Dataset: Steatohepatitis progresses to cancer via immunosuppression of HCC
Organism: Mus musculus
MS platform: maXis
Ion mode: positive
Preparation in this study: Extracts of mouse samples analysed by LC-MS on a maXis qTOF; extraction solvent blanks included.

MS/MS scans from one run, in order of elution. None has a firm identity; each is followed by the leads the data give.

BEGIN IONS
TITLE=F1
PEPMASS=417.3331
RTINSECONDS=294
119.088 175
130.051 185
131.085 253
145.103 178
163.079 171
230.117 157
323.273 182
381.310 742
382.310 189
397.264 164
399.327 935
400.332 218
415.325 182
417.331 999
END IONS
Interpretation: Composition C27H45O3+; not identified further. A better scan would help confirm this. Much of the strong signal is not assigned to this ion.

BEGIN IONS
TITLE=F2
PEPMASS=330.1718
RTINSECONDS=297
123.115 128 C9H15+
141.128 513
208.168 734 C13H22NO+
209.152 609 C13H21O2+
210.155 137
225.127 999
226.181 209
241.127 115 C13H21O2S+ (loss of C3H7NO2)
244.140 139
266.155 205 C15H24NOS+ (loss of CH2O2 + H2O)
297.245 149
312.161 286 C16H26NO3S+ (loss of H2O)
313.145 164 C16H25O4S+ (loss of NH3)
330.171 917 precursor
END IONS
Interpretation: Likely formula C16H27NO4S ([M+H]+, ion C16H28NO4S+). Likely class: Carboxylic acids and derivatives. (p = 0.87)

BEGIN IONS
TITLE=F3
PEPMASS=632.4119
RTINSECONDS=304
159.115 187 C12H15+
355.262 999 C24H35O2+
356.267 349
373.272 765 C24H37O3+
374.278 192
429.234 396
445.222 355 C25H33O7+
447.241 549
448.245 196
463.236 241
465.255 505
481.239 199
482.246 172
632.413 925 precursor
END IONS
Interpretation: Tentative composition C36H58NO8+. A better scan would help confirm this. (p = 0.78)

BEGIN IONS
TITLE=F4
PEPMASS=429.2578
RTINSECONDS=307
133.099 66
145.097 71
147.116 75 C11H15+
161.129 82
353.248 75 C24H33O2+ (loss of H5NaO3)
355.258 241 C22H36NaO2+ (loss of C2H2O3)
371.256 166
373.277 159
389.277 114
413.304 273
414.303 86
427.215 59
427.274 99
429.260 999 precursor
END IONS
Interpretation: Likely formula C24H38O5 ([M+Na]+, ion C24H38NaO5+). Another ion of the same compound would help confirm this. (p = 0.76)

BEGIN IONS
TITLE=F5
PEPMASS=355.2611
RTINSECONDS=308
119.084 69 C9H11+
133.101 103 C10H13+
145.102 61 C11H13+
157.100 98 C12H13+
159.117 72 C12H15+
169.101 61 C13H13+
185.131 81 C14H17+
227.181 73
245.150 190 C16H21O2+
271.173 60
335.236 89
337.252 114 C24H33O+ (loss of H2O)
353.245 446
355.261 999 precursor
END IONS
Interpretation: Composition C24H35O2+; not identified further. Likely class: Steroids and steroid derivatives. (p = 0.99)

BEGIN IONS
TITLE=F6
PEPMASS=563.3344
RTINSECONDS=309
126.023 143
144.099 28
165.129 23
175.155 23
259.208 29 C15H31OS+
267.105 23
277.213 52
402.240 24
438.274 42
438.318 204
439.322 100
472.336 23
547.333 25
563.335 999 precursor
END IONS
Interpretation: Tentative composition C27H51N2O8S+. A better scan would help confirm this. (p = 0.70).
Candidates for C27H50N2O8S [M+H]+, with the chance of each: C[N+](C)(C)CC(CC(=O)[O-])OC(=O)CCCCCCCC=CCCCCCCCC(=O)NCCS(=O)(=O)O (in silico) 11% | other 89%

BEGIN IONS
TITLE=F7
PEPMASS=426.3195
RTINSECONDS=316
131.087 79
147.116 106 C11H15+
177.123 85
215.178 85 C16H23+
337.250 116 C24H33O+ (loss of H11NO4)
353.247 275
355.261 643 C24H35O2+ (loss of H9NO3)
356.262 92
371.257 999
372.265 166
373.275 427 C24H37O3+ (loss of 2 H2O + NH3)
374.285 117 C20H40NO5+ (loss of C4H4)
389.267 236
391.281 319 C24H39O4+ (loss of H2O + NH3)
END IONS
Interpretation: Tentative composition C24H44NO5+. Likely class: Steroids and steroid derivatives. (p = 0.68)

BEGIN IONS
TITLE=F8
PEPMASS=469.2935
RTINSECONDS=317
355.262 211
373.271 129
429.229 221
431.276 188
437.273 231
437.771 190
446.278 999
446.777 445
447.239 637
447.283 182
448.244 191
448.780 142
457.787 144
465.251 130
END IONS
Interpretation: Tentative composition C29H41O5+. Another ion of the same compound would help confirm this. Much of the strong signal is not assigned to this ion.
